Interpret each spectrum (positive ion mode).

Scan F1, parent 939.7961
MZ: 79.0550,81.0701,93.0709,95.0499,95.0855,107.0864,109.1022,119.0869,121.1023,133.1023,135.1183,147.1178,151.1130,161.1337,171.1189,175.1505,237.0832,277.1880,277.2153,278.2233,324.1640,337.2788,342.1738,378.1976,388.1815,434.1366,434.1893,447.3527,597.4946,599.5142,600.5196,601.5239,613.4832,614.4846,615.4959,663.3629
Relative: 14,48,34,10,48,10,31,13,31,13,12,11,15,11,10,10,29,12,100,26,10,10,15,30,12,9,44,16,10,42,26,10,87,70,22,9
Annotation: Low-mass fragments fit 147.1178 C11H15+, 107.0864 C8H11+, 95.0855 C7H11+, 95.0499 C6H7O+, 93.0709 C7H9+, 81.0701 C6H9+, 79.0550 C6H7+. Retention 6.5 min.

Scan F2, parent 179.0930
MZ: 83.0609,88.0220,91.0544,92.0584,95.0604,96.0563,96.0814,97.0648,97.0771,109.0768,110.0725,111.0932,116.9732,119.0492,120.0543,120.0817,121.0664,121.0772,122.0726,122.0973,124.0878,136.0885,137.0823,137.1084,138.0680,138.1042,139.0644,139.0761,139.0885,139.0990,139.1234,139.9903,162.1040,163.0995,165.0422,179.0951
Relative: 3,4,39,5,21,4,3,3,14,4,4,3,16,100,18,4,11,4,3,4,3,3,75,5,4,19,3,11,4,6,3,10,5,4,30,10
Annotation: Ion formula probably C8H11N4O+. This spectrum alone may not be enough to confirm it. Retention 6.5 min.

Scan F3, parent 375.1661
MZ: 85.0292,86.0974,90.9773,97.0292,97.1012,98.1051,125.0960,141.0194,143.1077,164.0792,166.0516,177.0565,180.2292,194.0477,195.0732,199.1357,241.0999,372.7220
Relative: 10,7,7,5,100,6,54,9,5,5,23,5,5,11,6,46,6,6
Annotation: Low-mass fragments fit 97.1012 C7H13+, 97.0292 C5H5O2+, 86.0974 C5H12N+, 85.0292 C4H5O2+. Retention 2.9 min.

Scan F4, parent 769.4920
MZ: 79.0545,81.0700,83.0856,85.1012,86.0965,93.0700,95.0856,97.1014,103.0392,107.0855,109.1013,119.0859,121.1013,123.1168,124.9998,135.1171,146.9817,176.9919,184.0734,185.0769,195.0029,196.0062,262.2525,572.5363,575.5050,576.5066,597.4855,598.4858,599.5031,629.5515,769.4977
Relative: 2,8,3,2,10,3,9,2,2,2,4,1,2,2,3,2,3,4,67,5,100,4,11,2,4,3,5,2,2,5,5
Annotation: Low-mass fragments fit 95.0856 C7H11+, 86.0965 C5H12N+, 81.0700 C6H9+. Retention 5.3 min.

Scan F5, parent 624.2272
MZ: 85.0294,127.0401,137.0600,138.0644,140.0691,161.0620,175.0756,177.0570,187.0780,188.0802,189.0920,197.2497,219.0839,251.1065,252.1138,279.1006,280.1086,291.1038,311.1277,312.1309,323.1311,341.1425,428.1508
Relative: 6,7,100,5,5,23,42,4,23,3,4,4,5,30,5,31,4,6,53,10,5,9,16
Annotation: C29H38NO14+; most likely C29H34O14 as [M+NH4]+. No structure assigned. Retention 2.9 min.
Ranked candidates for C29H34O14 [M+NH4]+: COc1cc(C2Oc3c(OC)cc(C=CCOC4OC(COC(=O)CC(=O)O)C(O)C(O)C4O)cc3C2CO)ccc1O (in silico), p=0.10; something else, p=0.90
Peak assignments: 85.0294 C4H5O2+; 137.0600 C8H9O2+; 175.0756 C11H11O2+; 189.0920 C12H13O2+; 251.1065 C17H15O2+; 279.1006 C18H15O3+; 311.1277 C19H19O4+; 341.1425 C13H25O10+; 428.1508 C26H22NO5+

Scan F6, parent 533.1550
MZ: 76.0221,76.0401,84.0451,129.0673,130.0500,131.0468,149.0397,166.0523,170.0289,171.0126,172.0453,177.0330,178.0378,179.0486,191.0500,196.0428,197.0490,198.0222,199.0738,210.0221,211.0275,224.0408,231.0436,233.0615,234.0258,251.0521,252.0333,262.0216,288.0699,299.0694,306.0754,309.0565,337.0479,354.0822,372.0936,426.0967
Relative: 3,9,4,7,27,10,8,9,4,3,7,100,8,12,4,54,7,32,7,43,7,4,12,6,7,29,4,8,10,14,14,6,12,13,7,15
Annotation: C20H29N4O11S+; most likely C20H28N4O11S as [M+H]+. No structure assigned. Likely class: Carboxylic acids and derivatives. Retention 0.7 min.
Peak assignments: 76.0401 C2H6NO2+; 130.0500 C5H8NO3+; 172.0453 C3H10NO7+; 196.0428 C9H10NO2S+; 198.0222 C8H8NO3S+; 210.0221 C9H8NO3S+; 233.0615 C4H13N2O9+; 234.0258 C7H8NO8+; 299.0694 C12H15N2O5S+; 337.0479 C14H13N2O6S+; 372.0936 C15H18NO10+; 426.0967 C17H20N3O8S+

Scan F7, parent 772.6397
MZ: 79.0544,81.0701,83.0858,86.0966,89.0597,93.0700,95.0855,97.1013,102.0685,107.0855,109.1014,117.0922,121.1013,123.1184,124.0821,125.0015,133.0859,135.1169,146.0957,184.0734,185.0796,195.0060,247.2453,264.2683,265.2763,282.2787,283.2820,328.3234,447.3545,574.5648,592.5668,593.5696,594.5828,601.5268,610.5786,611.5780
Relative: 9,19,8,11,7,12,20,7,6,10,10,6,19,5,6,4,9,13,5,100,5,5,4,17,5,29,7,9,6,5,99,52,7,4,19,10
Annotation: Low-mass fragments fit 146.0957 C10H12N+, 135.1169 C10H15+, 121.1013 C9H13+, 109.1014 C8H13+, 107.0855 C8H11+, 97.1013 C7H13+, 95.0855 C7H11+, 93.0700 C7H9+, 89.0597 C4H9O2+, 86.0966 C5H12N+, 83.0858 C6H11+, 81.0701 C6H9+, 79.0544 C6H7+. Retention 5.7 min.

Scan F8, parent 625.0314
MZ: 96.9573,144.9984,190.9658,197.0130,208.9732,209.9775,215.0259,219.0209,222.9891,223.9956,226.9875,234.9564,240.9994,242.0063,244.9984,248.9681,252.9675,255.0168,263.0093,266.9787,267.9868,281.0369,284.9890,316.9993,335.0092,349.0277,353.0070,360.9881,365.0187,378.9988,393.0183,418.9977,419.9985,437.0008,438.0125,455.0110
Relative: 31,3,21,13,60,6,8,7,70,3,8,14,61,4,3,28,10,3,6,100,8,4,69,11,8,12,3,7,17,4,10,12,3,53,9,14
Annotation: Candidate ion formulas, none certain: C16H23N2O20P2+ 0.48. Retention 0.7 min.

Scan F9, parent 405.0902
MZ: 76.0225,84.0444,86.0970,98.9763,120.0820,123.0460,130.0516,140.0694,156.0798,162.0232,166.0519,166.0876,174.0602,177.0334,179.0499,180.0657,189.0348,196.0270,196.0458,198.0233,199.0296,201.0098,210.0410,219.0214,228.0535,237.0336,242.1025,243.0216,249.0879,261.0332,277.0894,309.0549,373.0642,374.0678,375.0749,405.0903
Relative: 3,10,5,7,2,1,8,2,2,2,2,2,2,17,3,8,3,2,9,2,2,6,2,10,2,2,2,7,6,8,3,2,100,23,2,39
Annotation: Neutral losses: CH4O to 373.0642. Low-mass fragments fit 84.0444 C4H6NO+. Retention 0.6 min.

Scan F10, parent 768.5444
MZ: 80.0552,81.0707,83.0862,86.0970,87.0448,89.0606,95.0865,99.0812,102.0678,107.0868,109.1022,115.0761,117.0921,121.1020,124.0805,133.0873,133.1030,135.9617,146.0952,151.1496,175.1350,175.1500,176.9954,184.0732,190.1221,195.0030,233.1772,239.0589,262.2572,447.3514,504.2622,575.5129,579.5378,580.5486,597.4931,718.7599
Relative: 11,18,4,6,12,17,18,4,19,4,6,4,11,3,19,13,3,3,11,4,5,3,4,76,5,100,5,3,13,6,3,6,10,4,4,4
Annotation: Low-mass fragments fit 95.0865 C7H11+, 89.0606 C4H9O2+, 87.0448 C4H7O2+, 86.0970 C5H12N+, 81.0707 C6H9+. Possible markers: 89.0606 (polyethylene glycol unit). Retention 5.8 min.

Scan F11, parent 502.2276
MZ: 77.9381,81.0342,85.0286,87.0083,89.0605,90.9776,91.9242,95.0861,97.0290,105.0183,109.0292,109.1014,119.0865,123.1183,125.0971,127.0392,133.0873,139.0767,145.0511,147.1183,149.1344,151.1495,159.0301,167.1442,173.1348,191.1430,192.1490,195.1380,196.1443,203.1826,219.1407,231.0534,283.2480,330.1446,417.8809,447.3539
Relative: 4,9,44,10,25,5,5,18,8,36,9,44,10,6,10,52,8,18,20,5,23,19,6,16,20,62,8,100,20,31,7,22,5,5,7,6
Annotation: Low-mass fragments fit 127.0392 C6H7O3+, 125.0971 C8H13O+, 119.0865 C9H11+, 109.1014 C8H13+, 109.0292 C6H5O2+, 105.0183 C3H5O4+, 97.0290 C5H5O2+, 95.0861 C7H11+, 89.0605 C4H9O2+, 87.0083 C3H3O3+, 85.0286 C4H5O2+, 81.0342 C5H5O+. Possible markers: 89.0605 (polyethylene glycol unit). Retention 3.2 min.

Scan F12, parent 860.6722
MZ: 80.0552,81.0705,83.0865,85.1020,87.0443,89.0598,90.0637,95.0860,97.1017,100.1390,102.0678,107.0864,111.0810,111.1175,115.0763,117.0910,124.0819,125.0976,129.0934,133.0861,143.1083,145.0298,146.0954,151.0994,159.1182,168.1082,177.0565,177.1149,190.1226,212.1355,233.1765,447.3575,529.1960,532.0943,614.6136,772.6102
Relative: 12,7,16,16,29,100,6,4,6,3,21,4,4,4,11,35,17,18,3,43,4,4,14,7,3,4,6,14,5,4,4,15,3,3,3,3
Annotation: Tentatively CCCCCCCCCCCCCCCCCCOCCOCCOCCOCCOCCOCCOCCOCCOCCOCCOCCOCCOCCO or a related isomer (C44H90O14, [M+NH4]+). Retention 6.2 min.
Ranked candidates for C44H90O14 [M+NH4]+: CCCCCCCCCCCCCCCCCCOCCOCCOCCOCCOCCOCCOCCOCCOCCOCCOCCOCCOCCO, p=0.54; something else, p=0.46
Peak assignments: 81.0705 C6H9+; 83.0865 C6H11+; 85.1020 C6H13+; 87.0443 C4H7O2+; 89.0598 C4H9O2+; 97.1017 C7H13+; 107.0864 C8H11+; 111.0810 C7H11O+; 115.0763 C6H11O2+; 117.0910 C6H13O2+; 133.0861 C6H13O3+; 177.1149 C11H15NO+•; 190.1226 C12H16NO+

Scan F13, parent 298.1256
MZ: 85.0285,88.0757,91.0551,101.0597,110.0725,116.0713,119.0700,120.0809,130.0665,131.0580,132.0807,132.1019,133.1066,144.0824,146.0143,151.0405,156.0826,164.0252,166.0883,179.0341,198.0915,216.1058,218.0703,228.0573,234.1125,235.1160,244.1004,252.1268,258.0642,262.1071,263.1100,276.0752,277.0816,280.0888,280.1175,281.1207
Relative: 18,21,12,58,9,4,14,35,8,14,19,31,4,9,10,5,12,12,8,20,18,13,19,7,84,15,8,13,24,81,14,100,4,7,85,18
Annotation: Low-mass fragments fit 132.0807 C9H10N+, 120.0809 C8H10N+, 119.0700 C5H11O3+, 91.0551 C7H7+, 88.0757 C4H10NO+, 85.0285 C4H5O2+. Possible markers: 120.0809 (phenylalanine immonium). Retention 0.6 min.

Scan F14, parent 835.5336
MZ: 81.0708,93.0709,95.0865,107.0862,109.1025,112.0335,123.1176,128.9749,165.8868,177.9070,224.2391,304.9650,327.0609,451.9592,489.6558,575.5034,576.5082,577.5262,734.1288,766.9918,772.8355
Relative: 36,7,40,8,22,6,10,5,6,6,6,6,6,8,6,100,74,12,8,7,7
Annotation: C43H80O13P+; most likely C43H79O13P as [M+H]+. No structure assigned. Retention 3.6 min.
Peak assignments: 81.0708 C6H9+; 93.0709 C7H9+; 95.0865 C7H11+; 107.0862 C8H11+; 123.1176 C9H15+; 575.5034 C37H67O4+; 576.5082 C37H68O4+•

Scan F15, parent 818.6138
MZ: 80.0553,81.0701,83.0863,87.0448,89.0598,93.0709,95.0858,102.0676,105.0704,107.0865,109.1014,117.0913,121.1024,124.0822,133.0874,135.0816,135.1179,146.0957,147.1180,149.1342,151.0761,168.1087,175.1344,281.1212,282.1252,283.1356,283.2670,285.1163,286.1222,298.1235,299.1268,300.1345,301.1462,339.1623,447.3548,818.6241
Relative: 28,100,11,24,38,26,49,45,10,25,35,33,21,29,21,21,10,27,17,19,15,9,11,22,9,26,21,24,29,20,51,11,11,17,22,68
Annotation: Low-mass fragments fit 151.0761 C9H11O2+, 146.0957 C10H12N+, 117.0913 C6H13O2+, 109.1014 C8H13+, 107.0865 C8H11+, 105.0704 C8H9+, 95.0858 C7H11+, 93.0709 C7H9+, 89.0598 C4H9O2+, 87.0448 C4H7O2+, 83.0863 C6H11+, 81.0701 C6H9+. Possible markers: 89.0598 (polyethylene glycol unit). Retention 6.4 min.

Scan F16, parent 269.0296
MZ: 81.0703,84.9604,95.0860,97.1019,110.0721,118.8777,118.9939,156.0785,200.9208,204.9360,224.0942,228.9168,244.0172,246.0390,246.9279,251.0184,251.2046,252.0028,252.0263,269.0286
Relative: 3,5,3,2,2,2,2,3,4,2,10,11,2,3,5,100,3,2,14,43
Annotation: Neutral losses: H2O to 251.0184. Candidate ion formulas, none certain: C12H13O3S2+ 0.31. Retention 1.5 min.

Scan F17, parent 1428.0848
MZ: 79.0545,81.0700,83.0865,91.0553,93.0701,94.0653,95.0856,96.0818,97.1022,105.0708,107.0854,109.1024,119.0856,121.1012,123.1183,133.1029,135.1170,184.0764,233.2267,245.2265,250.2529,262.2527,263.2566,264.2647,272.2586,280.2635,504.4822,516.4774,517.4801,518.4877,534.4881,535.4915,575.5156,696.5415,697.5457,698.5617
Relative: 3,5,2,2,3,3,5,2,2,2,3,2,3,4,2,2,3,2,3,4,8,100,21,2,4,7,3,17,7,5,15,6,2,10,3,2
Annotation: Low-mass fragments fit 95.0856 C7H11+, 81.0700 C6H9+. Retention 6.3 min.

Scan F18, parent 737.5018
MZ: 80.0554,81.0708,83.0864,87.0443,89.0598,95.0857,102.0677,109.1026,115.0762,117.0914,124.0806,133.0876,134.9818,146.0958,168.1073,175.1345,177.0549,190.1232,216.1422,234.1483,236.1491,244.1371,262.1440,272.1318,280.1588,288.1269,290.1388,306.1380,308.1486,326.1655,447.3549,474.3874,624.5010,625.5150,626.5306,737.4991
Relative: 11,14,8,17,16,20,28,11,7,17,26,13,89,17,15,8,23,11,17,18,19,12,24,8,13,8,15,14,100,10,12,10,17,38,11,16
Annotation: Low-mass fragments fit 146.0958 C10H12N+, 117.0914 C6H13O2+, 115.0762 C6H11O2+, 95.0857 C7H11+, 89.0598 C4H9O2+, 87.0443 C4H7O2+, 83.0864 C6H11+, 81.0708 C6H9+. Possible markers: 89.0598 (polyethylene glycol unit). Retention 6.7 min.

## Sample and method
Organism: Zea mays
MS platform: Q-Exactive
Preparation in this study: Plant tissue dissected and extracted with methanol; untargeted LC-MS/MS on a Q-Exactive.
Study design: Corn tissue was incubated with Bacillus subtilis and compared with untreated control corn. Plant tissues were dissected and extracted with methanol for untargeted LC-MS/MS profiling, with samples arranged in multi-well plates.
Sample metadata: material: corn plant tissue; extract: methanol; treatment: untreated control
Project: Corn-Bacillus Interaction V
